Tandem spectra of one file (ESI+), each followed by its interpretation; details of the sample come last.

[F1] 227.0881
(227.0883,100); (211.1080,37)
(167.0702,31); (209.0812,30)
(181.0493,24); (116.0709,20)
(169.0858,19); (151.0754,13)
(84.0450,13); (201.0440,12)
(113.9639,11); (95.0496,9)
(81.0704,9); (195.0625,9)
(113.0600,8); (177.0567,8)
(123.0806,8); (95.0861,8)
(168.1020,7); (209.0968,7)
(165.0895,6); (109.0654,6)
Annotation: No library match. Formula: undetermined. Precursor loses CH4O to 195.0625. By mass alone: 113.0600 C6H9O2+, 95.0861 C7H11+, 81.0704 C6H9+. tR 41 s.

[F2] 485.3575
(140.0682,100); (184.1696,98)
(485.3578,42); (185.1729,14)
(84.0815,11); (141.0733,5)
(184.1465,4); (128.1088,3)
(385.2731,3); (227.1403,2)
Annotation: The ion is C26H49N2O6+. This scan alone may not settle the call. tR 45 s.

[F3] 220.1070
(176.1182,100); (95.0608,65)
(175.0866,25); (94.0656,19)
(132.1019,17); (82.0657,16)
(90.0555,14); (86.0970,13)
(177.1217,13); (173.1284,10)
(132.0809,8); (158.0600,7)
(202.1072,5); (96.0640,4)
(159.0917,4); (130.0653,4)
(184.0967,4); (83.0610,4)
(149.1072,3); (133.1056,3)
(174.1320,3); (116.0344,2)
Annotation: Ion C11H14N3O2+, likely [M+H]+ of C11H13N3O2; structure open. Estimated probability 0.78. tR 40 s.
Peak assignments: 176.1182 = C10H14N3+ (CO2 lost) | 175.0866 = C10H11N2O+ (CH3NO lost) | 159.0917 = C10H11N2+ (CH3NO2 lost) | 158.0600 = C10H8NO+ (CH6N2O lost) | 132.0809 = C9H10N+ (C2H4N2O2 lost) | 130.0653 = C9H8N+ (C2H6N2O2 lost) | 95.0608 = C5H7N2+ | 94.0656 = C6H8N+ | 90.0555 = C3H8NO2+ | 82.0657 = C5H8N+

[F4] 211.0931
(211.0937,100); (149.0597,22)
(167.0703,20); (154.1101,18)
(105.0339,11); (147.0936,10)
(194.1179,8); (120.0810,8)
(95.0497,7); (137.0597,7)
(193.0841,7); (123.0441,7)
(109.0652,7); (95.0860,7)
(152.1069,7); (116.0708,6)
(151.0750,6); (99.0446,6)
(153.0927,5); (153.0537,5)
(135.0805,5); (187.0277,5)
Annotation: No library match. Formula: undetermined. By mass alone: 99.0446 C5H7O2+, 95.0860 C7H11+. tR 49 s.

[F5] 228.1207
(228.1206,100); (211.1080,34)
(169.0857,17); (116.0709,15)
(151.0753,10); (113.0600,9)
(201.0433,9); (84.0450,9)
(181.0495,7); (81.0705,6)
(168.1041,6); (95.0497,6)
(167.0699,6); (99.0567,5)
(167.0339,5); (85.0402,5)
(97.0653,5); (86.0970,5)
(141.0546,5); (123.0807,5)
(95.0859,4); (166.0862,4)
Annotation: Tentative composition C9H19NNaO4+. This ion alone may not settle the call. Estimated probability 0.75. tR 39 s.
Peak assignments: 228.1206 = C9H19NNaO4+ precursor | 169.0857 = C9H13O3+ (H6NNaO lost) | 151.0753 = C9H11O2+ (H8NNaO2 lost) | 141.0546 = C7H9O3+ (C2H10NNaO lost) | 116.0709 = C5H10NO2+ | 113.0600 = C6H9O2+ | 97.0653 = C6H9O+ | 95.0859 = C7H11+ | 95.0497 = C6H7O+ | 86.0970 = C5H12N+ | 84.0450 = C4H6NO+ | 81.0705 = C6H9+

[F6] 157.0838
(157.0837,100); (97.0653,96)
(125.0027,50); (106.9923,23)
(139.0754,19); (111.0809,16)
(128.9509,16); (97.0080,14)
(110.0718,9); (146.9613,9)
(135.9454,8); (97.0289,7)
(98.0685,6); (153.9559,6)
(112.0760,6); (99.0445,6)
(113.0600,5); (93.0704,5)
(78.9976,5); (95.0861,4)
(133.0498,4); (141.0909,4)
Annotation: Tentative composition C6H14NaO3+. This spectrum alone may not be enough to confirm it. tR 52 s.

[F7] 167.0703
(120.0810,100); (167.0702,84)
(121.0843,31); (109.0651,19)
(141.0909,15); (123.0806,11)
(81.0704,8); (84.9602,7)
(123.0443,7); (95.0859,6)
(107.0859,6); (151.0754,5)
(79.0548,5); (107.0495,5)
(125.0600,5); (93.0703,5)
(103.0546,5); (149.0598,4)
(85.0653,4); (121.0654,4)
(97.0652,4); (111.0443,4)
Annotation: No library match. Formula: undetermined. By mass alone: 123.0443 C7H7O2+, 109.0651 C7H9O+, 107.0859 C8H11+, 107.0495 C7H7O+, 95.0859 C7H11+, 81.0704 C6H9+, 79.0548 C6H7+. tR 53 s.

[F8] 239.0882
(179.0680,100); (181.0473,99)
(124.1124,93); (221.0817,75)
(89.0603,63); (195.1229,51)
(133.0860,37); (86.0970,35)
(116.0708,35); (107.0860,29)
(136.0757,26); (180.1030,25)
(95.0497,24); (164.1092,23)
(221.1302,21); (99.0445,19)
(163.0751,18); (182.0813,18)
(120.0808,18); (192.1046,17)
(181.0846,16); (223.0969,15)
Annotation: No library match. Tentative formulas, best first: C8H19N2O2S2+ 0.19. Precursor loses C2H4O2 to 179.0680. By mass alone: 133.0860 C6H13O3+, 107.0860 C8H11+, 99.0445 C5H7O2+, 95.0497 C6H7O+, 89.0603 C4H9O2+. Commonly read as 133.0860 (polyethylene glycol unit), 89.0603 (polyethylene glycol unit), though other structures fit. tR 44 s.

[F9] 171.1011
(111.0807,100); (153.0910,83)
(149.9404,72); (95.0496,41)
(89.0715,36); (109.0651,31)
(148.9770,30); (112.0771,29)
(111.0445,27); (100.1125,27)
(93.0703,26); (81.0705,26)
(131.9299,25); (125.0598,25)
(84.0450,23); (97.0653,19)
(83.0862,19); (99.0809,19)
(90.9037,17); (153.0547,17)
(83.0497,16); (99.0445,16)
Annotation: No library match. Formula: undetermined. Precursor loses H2O to 153.0910, C2H6O to 125.0598, C2H4O2 to 111.0807. By mass alone: 125.0598 C7H9O2+, 111.0807 C7H11O+, 111.0445 C6H7O2+, 109.0651 C7H9O+, 99.0809 C6H11O+, 99.0445 C5H7O2+, 97.0653 C6H9O+, 95.0496 C6H7O+, 93.0703 C7H9+, 83.0862 C6H11+, 83.0497 C5H7O+, 81.0705 C6H9+. tR 46 s.

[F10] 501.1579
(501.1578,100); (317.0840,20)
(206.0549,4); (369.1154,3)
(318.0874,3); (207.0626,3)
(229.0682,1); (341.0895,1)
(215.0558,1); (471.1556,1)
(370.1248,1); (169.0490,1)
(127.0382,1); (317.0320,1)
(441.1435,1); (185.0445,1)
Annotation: [M+Na]+ of C20H30O13; a weak lead is COc1cc(OC)c(OC2OC(COC3OCC(O)(CO)C3O)C(O)C(O)C2O)c(OC)c1 or something close to it. Estimated probability 0.50. tR 45 s.
Peak assignments: 501.1578 = C20H30NaO13+ precursor | 369.1154 = C15H22NaO9+ | 317.0840 = C11H18NaO9+ | 229.0682 = C8H14NaO6+ | 207.0626 = C9H12NaO4+ | 206.0549 = C9H11NaO4+•

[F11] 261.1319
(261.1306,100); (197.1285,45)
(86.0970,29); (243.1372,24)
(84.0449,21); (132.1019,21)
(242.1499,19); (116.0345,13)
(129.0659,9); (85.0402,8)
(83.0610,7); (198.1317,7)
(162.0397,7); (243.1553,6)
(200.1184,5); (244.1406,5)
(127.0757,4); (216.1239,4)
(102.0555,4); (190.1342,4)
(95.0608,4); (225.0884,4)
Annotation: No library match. Formula: undetermined. By mass alone: 132.1019 C6H14NO2+, 129.0659 C5H9N2O2+, 127.0757 C7H11O2+, 102.0555 C4H8NO2+, 95.0608 C5H7N2+, 86.0970 C5H12N+, 85.0402 C3H5N2O+, 84.0449 C4H6NO+, 83.0610 C4H7N2+. Commonly read as 86.0970 (leucine or isoleucine immonium), 84.0449 (glutamate or glutamine fragment), though other structures fit. tR 40 s.

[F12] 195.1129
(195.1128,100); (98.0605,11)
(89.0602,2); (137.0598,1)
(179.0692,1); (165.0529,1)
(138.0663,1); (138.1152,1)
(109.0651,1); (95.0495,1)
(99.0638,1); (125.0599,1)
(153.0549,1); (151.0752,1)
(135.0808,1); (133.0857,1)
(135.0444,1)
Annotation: Tentative composition C10H15N2O2+. Estimated probability 0.79. tR 53 s.
Peak assignments: 195.1128 = C10H15N2O2+ precursor | 151.0752 = C9H11O2+ (CH4N2 lost) | 137.0598 = C8H9O2+ (C2H6N2 lost) | 135.0444 = C8H7O2+ (C2H8N2 lost) | 125.0599 = C7H9O2+ (C3H6N2 lost) | 109.0651 = C7H9O+ (C3H6N2O lost) | 98.0605 = C5H8NO+ (C5H7NO lost) | 95.0495 = C6H7O+

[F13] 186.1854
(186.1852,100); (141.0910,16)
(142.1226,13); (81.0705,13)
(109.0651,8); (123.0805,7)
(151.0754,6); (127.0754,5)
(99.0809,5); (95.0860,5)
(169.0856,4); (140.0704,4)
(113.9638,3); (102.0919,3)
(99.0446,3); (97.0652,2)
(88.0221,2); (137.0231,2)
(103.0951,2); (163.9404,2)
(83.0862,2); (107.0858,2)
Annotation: Reads as inorganic or metal-containing ion. This scan alone may not settle the call. Estimated probability 0.78. tR 42 s.

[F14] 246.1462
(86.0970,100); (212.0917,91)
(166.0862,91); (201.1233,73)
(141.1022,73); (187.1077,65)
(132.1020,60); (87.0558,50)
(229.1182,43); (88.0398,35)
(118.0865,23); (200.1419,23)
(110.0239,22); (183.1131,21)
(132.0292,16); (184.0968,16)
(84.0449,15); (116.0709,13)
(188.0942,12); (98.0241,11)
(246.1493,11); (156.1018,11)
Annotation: [M+H]+ of C10H19N3O4; a weak lead is Asn-Leu, CC(C)CC(NC(=O)C(N)CC(N)=O)C(=O)O or something close to it. Estimated probability 0.52. tR 41 s.
Peak assignments: 229.1182 = C10H17N2O4+ (NH3 lost) | 201.1233 = C9H17N2O3+ (CH3NO lost) | 187.1077 = C8H15N2O3+ (C2H5NO lost) | 184.0968 = C9H14NO3+ (CH6N2O lost) | 183.1131 = C9H15N2O2+ (CH5NO2 lost) | 166.0862 = C9H12NO2+ (CH8N2O2 lost) | 156.1018 = C8H14NO2+ (C2H6N2O2 lost) | 141.1022 = C7H13N2O+ | 132.1020 = C6H14NO2+ | 132.0292 = C4H6NO4+ | 118.0865 = C5H12NO2+ | 116.0709 = C5H10NO2+ | 110.0239 = C5H4NO2+ | 98.0241 = C4H4NO2+ | 88.0398 = C3H6NO2+ | 87.0558 = C3H7N2O+ | 86.0970 = C5H12N+ | 84.0449 = C4H6NO+
Ranked candidates for C10H19N3O4 [M+H]+: Asn-Leu, CC(C)CC(NC(=O)C(N)CC(N)=O)C(=O)O: 40% | Asparaginyl-Isoleucine, CCC(C)C(NC(=O)C(N)CC(N)=O)C(=O)O: 5% | something else: 55%

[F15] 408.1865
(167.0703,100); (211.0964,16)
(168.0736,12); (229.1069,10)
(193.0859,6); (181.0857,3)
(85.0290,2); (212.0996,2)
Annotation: [M+NH4]+ of C17H26O10; a weak lead is COc1cc(CC(O)CO)cc(OC)c1OC1OC(CO)C(O)C(O)C1O or something close to it. Estimated probability 0.53. tR 53 s.
Peak assignments: 229.1069 = C11H17O5+ | 211.0964 = C11H15O4+ | 193.0859 = C11H13O3+ | 167.0703 = C9H11O3+
Ranked candidates for C17H26O10 [M+NH4]+: COc1cc(CC(O)CO)cc(OC)c1OC1OC(CO)C(O)C(O)C1O: 53% | Todatriol glucoside, COc1cc(CC(O)COC2OC(CO)C(O)C(O)C2O)cc(O)c1OC: 10% | COc1cc(CC(O)COC2OC(CO)C(O)C(O)C2O)cc(OC)c1O: 6% | something else: 31%

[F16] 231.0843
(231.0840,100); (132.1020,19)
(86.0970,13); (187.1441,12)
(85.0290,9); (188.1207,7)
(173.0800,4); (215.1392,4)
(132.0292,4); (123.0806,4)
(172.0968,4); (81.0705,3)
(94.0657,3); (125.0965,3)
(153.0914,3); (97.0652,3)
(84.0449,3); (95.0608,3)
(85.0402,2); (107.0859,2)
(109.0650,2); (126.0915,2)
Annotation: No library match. Formula: undetermined. By mass alone: 126.0915 C7H12NO+, 107.0859 C8H11+, 95.0608 C5H7N2+, 94.0657 C6H8N+, 85.0402 C3H5N2O+, 84.0449 C4H6NO+, 81.0705 C6H9+. tR 41 s.

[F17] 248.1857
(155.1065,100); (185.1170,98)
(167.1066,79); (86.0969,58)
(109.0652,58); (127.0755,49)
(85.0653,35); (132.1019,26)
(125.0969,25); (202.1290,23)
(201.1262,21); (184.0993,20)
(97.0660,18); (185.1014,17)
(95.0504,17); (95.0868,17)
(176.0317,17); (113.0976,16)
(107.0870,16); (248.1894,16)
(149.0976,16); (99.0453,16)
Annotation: Tentative composition C12H26NO4+. Estimated probability 0.78. tR 49 s.
Peak assignments: 185.1170 = C10H17O3+ (C2H9NO lost) | 167.1066 = C10H15O2+ (C2H11NO2 lost) | 155.1065 = C9H15O2+ (C3H11NO2 lost) | 127.0755 = C7H11O2+ | 109.0652 = C7H9O+ | 85.0653 = C5H9O+

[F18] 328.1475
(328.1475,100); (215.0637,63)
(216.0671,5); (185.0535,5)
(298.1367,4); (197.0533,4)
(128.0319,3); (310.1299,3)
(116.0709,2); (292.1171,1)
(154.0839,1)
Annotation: Tentative composition C12H23N3NaO6+. Estimated probability 0.51. tR 43 s.
Peak assignments: 328.1475 = C12H23N3NaO6+ precursor | 298.1367 = C11H21N3NaO5+ (CH2O lost) | 215.0637 = C6H12N2NaO5+ | 197.0533 = C6H10N2NaO4+ | 185.0535 = C5H10N2NaO4+ | 128.0319 = C3H7NNaO3+

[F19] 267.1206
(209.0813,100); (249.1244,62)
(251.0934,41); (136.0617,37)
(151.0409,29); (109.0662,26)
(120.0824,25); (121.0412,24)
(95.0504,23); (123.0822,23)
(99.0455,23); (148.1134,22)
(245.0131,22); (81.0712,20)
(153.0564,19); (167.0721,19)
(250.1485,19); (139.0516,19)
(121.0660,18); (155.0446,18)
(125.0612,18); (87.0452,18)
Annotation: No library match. Formula: undetermined. tR 50 s.

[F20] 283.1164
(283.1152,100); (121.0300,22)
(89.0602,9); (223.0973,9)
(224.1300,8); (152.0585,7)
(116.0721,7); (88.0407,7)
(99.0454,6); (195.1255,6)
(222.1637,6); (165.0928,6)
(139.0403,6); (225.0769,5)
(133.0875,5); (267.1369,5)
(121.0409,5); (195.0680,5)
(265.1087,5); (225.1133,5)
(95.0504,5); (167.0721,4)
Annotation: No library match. Formula: undetermined. By mass alone: 89.0602 C4H9O2+. Commonly read as 89.0602 (polyethylene glycol unit), though other structures fit. tR 51 s.

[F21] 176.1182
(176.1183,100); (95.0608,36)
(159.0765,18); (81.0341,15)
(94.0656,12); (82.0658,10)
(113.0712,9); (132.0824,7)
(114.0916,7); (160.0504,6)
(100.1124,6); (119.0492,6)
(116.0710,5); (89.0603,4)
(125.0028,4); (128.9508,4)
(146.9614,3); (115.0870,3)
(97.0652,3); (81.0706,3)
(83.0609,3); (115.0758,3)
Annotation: Tentative composition C10H14N3+. tR 39 s.

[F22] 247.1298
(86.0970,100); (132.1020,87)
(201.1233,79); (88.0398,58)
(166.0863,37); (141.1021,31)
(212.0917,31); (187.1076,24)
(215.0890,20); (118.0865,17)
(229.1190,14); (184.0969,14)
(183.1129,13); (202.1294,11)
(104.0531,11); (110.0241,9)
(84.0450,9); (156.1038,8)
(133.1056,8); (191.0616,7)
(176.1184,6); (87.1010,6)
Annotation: Ion C10H19N2O5+, likely [M+H]+ of C10H18N2O5; structure open. Estimated probability 0.99. tR 44 s.
Peak assignments: 229.1190 = C10H17N2O4+ (H2O lost) | 212.0917 = C10H14NO4+ (H2O + NH3 lost) | 201.1233 = C9H17N2O3+ (CH2O2 lost) | 187.1076 = C8H15N2O3+ (C2H4O2 lost) | 184.0969 = C9H14NO3+ (CH5NO2 lost) | 183.1129 = C9H15N2O2+ (CH2O2 + H2O lost) | 166.0863 = C9H12NO2+ (CH7NO3 lost) | 141.1021 = C7H13N2O+ | 132.1020 = C6H14NO2+ | 118.0865 = C5H12NO2+ | 110.0241 = C5H4NO2+ | 88.0398 = C3H6NO2+ | 86.0970 = C5H12N+ | 84.0450 = C4H6NO+
Ranked candidates for C10H18N2O5 [M+H]+: aspartylleucine, CC(C)CC(NC(=O)C(N)CC(=O)O)C(=O)O: 30% | Asp-Ile, CCC(C)C(NC(=O)C(N)CC(=O)O)C(=O)O: 23% | something else: 47%

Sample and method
Listed for the study as a whole: Homo sapiens, environmental samples
MS platform: Orbitrap (Q-Exactive)
Study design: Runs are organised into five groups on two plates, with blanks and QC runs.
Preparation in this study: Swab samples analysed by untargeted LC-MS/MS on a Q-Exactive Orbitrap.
Sample metadata: material: swab
